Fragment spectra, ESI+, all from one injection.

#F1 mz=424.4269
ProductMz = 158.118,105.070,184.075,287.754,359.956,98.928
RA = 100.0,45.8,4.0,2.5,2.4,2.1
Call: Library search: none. No formula scored well. By mass alone: 158.118 C8H16NO2+, 105.070 C8H9+. Eluted at 15.5 min.

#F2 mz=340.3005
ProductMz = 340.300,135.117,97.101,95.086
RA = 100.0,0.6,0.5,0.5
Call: Best ion formula, uncertain: C24H38N+. Estimated probability 0.76. Eluted at 15.6 min.
Annotated peaks: 340.300 = C24H38N+ precursor; 135.117 = C10H15+; 97.101 = C7H13+; 95.086 = C7H11+

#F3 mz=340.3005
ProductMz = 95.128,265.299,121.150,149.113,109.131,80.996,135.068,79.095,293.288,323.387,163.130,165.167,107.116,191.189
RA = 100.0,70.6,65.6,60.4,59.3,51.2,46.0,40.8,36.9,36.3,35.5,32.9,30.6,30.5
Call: Best ion formula, uncertain: C24H38N+. This scan alone may not settle the call. Eluted at 15.6 min.

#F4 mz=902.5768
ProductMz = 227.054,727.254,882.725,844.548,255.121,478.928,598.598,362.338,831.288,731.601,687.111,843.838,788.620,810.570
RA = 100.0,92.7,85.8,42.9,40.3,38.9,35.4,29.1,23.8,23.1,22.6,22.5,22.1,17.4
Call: Best ion formula, uncertain: C47H85NO13P+. This scan alone may not settle the call. Much of the strong signal is not assigned to this ion. Eluted at 15.7 min.

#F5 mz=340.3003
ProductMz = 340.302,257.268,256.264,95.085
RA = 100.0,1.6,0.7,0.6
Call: Best ion formula, uncertain: C24H38N+. This scan alone may not settle the call. Eluted at 15.8 min.

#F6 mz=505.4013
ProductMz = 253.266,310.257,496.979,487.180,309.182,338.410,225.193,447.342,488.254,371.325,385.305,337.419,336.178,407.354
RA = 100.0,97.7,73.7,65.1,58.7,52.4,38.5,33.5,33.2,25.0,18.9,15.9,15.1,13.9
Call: Best ion formula, uncertain: C30H53N2O4+. This scan alone may not settle the call. Much of the strong signal is not assigned to this ion. Eluted at 15.8 min.

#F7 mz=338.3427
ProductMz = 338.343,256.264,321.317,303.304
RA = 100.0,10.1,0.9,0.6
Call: Ion C22H44NO+, likely [M+H]+ of C22H43NO; structure open. Estimated probability 0.75. Eluted at 15.9 min.
Annotated peaks: 338.343 = C22H44NO+ precursor; 321.317 = C22H41O+; 256.264 = C16H34NO+
Possible structures for C22H43NO [M+H]+ (probability): 11% N-cyclohexylhexadecanamide, CCCCCCCCCCCCCCCC(=O)NC1CCCCC1; 89% something else

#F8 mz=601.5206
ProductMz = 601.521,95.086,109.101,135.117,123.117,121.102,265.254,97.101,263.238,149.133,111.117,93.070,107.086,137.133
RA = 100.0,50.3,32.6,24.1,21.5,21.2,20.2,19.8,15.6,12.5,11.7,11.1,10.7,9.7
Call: Ion C39H69O4+, likely [M+H-H2O]+ of C39H70O5; structure open. Estimated probability 0.84. Eluted at 15.9 min.
Annotated peaks: 601.521 = C39H69O4+ precursor; 265.254 = C18H33O+; 263.238 = C18H31O+; 149.133 = C11H17+; 137.133 = C10H17+; 135.117 = C10H15+; 123.117 = C9H15+; 121.102 = C9H13+; 111.117 = C8H15+; 109.101 = C8H13+; 107.086 = C8H11+; 97.101 = C7H13+; 95.086 = C7H11+; 93.070 = C7H9+

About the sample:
Organism or sample type: Homo sapiens
Acquired on: LTQ Orbitrap Velos
Study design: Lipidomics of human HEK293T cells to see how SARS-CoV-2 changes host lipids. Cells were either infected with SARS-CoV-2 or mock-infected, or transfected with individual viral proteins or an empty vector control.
Strain: HEK293T-ACE2
Material: cells
Treatment: SARS-CoV-2 infection (USA-WA1/2020)
Data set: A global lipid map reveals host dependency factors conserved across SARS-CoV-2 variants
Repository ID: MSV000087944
